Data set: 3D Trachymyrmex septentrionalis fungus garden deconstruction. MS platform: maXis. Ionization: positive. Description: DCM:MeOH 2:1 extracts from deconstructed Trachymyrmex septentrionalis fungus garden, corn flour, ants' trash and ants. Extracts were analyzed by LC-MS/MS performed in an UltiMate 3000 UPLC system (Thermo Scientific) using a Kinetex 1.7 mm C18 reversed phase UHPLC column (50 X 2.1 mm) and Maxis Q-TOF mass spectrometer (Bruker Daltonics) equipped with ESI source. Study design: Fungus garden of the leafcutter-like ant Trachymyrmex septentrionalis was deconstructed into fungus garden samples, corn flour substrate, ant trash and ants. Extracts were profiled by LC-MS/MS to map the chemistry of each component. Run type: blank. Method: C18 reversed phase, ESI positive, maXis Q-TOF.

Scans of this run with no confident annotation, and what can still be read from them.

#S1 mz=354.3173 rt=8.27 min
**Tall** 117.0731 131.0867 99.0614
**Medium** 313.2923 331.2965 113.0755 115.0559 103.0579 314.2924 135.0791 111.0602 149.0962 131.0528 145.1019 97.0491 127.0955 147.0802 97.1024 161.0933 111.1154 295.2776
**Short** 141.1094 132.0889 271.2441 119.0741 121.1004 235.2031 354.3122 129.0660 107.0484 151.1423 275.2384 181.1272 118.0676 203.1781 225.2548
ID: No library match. No formula scored well. Low-mass fragments fit 145.1019 C11H13+, 131.0867 C10H11+, 129.0660 C5H9N2O2+, 97.1024 C7H13+.

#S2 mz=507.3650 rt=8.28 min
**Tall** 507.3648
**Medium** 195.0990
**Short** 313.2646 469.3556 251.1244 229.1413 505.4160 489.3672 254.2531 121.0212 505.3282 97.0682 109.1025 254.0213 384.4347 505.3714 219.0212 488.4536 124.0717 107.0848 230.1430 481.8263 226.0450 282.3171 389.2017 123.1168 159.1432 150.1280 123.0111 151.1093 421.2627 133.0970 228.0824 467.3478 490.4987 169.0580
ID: Best ion formula, uncertain: C28H52NaO6+.

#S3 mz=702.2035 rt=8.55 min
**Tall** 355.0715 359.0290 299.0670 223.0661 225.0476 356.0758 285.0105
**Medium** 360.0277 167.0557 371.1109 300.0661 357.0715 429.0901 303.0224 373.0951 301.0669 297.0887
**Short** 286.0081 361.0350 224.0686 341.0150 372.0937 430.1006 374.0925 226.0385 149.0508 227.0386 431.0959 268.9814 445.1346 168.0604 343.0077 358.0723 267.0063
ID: Reads as siloxane background ion. Confidence 0.95.

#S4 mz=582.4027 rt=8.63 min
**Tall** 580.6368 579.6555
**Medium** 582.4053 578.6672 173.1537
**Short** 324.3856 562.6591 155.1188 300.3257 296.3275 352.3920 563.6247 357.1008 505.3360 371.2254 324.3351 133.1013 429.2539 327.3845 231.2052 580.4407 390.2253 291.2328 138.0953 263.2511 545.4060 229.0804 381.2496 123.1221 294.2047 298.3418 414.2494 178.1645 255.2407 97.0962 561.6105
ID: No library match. No formula scored well. Low-mass fragments fit 155.1188 C8H15N2O+, 133.1013 C10H13+.

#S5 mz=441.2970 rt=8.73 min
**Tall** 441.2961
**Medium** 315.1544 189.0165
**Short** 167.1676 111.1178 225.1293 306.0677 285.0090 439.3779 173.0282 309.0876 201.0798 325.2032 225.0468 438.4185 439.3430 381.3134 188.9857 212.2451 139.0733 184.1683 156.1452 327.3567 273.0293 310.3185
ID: Likely formula C26H42O4 ([M+Na]+, ion C26H42NaO4+).

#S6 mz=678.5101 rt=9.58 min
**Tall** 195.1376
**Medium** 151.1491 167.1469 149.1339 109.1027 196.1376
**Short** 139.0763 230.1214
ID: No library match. No formula scored well. Low-mass fragments fit 151.1491 C11H19+, 149.1339 C11H17+.

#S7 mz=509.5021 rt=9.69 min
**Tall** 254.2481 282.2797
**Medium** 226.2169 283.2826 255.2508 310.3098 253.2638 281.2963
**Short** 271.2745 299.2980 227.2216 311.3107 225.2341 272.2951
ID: [M+H]+ of C32H64N2O2; a weak lead is N-[2-(tetradecanoylamino)ethyl]hexadecanamide, CCCCCCCCCCCCCCCC(=O)NCCNC(=O)CCCCCCCCCCCCC or something close to it. Confidence 0.50.
Ranked candidates for C32H64N2O2 [M+H]+: N-[2-(tetradecanoylamino)ethyl]hexadecanamide, CCCCCCCCCCCCCCCC(=O)NCCNC(=O)CCCCCCCCCCCCC: 50%; other: 50%
Assigned peaks: 225.2341 C14H29N2+; 226.2169 C14H28NO+; 253.2638 C16H33N2+; 254.2481 C16H32NO+; 271.2745 C16H35N2O+; 272.2951 C17H38NO+; 281.2963 C18H37N2+; 282.2797 C18H36NO+; 310.3098 C20H40NO+

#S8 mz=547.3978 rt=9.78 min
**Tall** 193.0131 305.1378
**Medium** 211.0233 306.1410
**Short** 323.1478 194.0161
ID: Likely formula C33H54O6 ([M+H]+, ion C33H55O6+). Likely class: Benzene and substituted derivatives. Confidence 0.97.
Ranked candidates for C33H54O6 [M+H]+: Tris(2-ethylhexyl)trimellitate, CCCCC(CC)COC(=O)c1ccc(C(=O)OCC(CC)CCCC)c(C(=O)OCC(CC)CCCC)c1: 27%; trioctyl benzene-1,2,4-tricarboxylate, CCCCCCCCOC(=O)c1ccc(C(=O)OCCCCCCCC)c(C(=O)OCCCCCCCC)c1: 19%; tris(6-methylheptyl) benzene-1,2,4-tricarboxylate, CC(C)CCCCCOC(=O)c1ccc(C(=O)OCCCCCC(C)C)c(C(=O)OCCCCCC(C)C)c1: 5%; trioctan-2-yl benzene-1,2,4-tricarboxylate, CCCCCCC(C)OC(=O)c1ccc(C(=O)OC(C)CCCCCC)c(C(=O)OC(C)CCCCCC)c1: 4%; other: 45%
Assigned peaks: 193.0131 C9H5O5+; 211.0233 C9H7O6+; 305.1378 C17H21O5+

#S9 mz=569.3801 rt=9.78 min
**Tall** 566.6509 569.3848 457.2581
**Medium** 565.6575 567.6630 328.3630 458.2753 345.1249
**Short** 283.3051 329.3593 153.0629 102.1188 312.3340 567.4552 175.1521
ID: Ion formula C33H54NaO6+; adduct and structure open. This ion alone may not settle the call. Some main peaks are unassigned, so the spectrum may be mixed.

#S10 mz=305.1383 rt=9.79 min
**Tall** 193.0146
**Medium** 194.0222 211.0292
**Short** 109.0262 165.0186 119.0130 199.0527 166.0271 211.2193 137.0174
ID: Best ion formula, uncertain: C17H21O5+. Confidence 0.75.
Assigned peaks: 165.0186 C8H5O4+; 193.0146 C9H5O5+; 194.0222 C9H6O5+•

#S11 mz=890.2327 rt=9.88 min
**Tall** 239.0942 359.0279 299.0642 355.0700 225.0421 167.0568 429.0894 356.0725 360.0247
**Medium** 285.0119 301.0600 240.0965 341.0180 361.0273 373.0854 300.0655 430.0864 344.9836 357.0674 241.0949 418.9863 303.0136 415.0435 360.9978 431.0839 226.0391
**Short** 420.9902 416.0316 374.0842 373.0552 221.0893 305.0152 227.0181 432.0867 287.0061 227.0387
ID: Reads as siloxane background ion. Confidence 0.95.

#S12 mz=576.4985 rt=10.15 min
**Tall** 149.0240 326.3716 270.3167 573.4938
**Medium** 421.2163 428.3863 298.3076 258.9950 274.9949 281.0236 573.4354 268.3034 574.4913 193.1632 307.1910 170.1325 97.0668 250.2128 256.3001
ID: Best ion formula, uncertain: C36H66NO4+.

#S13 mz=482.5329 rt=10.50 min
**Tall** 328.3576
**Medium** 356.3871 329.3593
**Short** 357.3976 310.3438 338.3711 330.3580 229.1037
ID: Ion formula C32H68NO+; adduct and structure open. A better scan would help confirm this. Confidence 0.93.
Assigned peaks: 328.3576 C21H46NO+

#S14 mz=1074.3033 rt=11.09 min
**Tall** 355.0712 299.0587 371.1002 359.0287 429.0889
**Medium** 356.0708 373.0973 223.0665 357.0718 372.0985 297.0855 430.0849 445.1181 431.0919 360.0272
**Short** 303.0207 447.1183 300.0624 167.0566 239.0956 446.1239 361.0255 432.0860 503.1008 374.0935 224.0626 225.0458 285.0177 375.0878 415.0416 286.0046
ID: Reads as siloxane background ion. Confidence 0.95.

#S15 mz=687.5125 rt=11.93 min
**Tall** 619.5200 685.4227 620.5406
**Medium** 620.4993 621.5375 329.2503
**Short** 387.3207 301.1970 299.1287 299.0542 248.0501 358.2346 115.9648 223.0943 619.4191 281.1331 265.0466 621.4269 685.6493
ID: Reads as inorganic or metal-containing ion. A better scan would help confirm this. Confidence 0.78.
